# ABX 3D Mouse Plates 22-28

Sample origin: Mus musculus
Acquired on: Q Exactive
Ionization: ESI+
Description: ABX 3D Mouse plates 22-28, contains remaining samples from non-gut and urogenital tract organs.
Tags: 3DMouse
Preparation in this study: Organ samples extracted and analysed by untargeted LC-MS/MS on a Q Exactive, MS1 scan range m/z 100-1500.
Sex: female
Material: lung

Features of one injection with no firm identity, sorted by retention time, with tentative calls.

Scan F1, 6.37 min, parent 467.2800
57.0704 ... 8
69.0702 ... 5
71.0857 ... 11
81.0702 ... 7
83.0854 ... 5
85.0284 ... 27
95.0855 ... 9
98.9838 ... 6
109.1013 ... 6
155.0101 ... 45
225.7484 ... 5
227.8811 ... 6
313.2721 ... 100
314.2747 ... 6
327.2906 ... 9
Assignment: Small ions: 109.1013 C8H13+, 95.0855 C7H11+, 85.0284 C4H5O2+, 83.0854 C6H11+, 81.0702 C6H9+, 71.0857 C5H11+.

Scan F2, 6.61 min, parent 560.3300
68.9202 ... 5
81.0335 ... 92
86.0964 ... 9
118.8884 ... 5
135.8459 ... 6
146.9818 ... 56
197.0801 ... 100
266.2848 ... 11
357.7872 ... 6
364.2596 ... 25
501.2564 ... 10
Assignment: Losses from the precursor: C3H9N to 501.2564. Small ions: 86.0964 C5H12N+, 81.0335 C5H5O+.

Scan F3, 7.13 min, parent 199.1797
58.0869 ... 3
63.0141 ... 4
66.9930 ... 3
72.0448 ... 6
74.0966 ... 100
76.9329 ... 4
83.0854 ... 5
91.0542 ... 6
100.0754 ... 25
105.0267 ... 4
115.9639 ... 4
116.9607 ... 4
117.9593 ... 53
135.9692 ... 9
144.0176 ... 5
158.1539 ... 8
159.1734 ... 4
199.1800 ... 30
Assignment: C11H23N2O+; most likely C11H22N2O as [M+H]+. No structure assigned. Class: Organic carbonic acids and derivatives. Confidence 0.75.
Peak formulas, by exact mass: 199.1800: C11H23N2O+ (precursor) | 158.1539: C9H20NO+ (C2H3N lost) | 100.0754: C5H10NO+ (C6H13N lost) | 91.0542: C7H7+ (C4H16N2O lost) | 83.0854: C6H11+ (C5H12N2O lost) | 74.0966: C4H12N+ (C7H11NO lost) | 72.0448: C3H6NO+ (C8H17N lost)
Structure candidates for C11H22N2O [M+H]+, most likely first: 3-cyclohexyl-1,1-diethylurea, CCN(CC)C(=O)NC1CCCCC1: 0.49 | none of these: 0.51

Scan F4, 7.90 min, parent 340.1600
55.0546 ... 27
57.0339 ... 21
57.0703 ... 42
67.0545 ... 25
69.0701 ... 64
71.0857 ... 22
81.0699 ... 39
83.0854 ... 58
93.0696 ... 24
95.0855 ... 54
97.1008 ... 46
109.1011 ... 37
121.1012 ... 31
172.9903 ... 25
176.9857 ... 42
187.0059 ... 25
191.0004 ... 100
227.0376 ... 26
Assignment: Small ions: 121.1012 C9H13+, 109.1011 C8H13+, 97.1008 C7H13+, 95.0855 C7H11+, 93.0696 C7H9+, 83.0854 C6H11+, 81.0699 C6H9+, 71.0857 C5H11+, 69.0701 C5H9+, 67.0545 C5H7+, 57.0703 C4H9+, 57.0339 C3H5O+, 55.0546 C4H7+.

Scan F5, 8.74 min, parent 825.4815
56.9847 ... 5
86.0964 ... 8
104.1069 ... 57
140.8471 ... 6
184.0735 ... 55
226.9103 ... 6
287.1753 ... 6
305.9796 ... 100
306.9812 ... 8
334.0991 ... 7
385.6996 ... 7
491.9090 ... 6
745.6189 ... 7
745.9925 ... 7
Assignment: Small ions: 104.1069 C5H14NO+, 86.0964 C5H12N+.

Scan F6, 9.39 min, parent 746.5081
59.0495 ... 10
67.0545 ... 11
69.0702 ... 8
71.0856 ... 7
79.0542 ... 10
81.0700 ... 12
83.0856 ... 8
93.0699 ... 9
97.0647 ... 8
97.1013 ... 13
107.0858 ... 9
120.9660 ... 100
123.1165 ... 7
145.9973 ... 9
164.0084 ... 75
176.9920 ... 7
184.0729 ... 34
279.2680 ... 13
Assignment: Best ion formula, uncertain: C41H74NNaO7P+. Class: Glycerophospholipids. This scan alone may not settle the call. Confidence 0.82.
Peak formulas, by exact mass: 279.2680: C19H35O+ | 176.9920: C3H7NaO5P+ | 164.0084: C2H8NNaO4P+ | 145.9973: C2H6NNaO3P+ | 123.1165: C9H15+ | 107.0858: C8H11+ | 97.1013: C7H13+ | 97.0647: C6H9O+ | 93.0699: C7H9+ | 83.0856: C6H11+ | 81.0700: C6H9+ | 79.0542: C6H7+ | 71.0856: C5H11+ | 69.0702: C5H9+ | 67.0545: C5H7+ | 59.0495: C3H7O+

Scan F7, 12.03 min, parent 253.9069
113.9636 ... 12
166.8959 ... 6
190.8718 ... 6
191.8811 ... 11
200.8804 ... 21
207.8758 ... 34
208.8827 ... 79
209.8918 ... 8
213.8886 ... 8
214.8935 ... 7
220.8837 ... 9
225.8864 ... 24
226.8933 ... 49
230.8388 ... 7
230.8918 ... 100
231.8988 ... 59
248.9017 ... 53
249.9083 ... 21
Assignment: Reads as inorganic or metal-containing ion. Confidence 0.80.
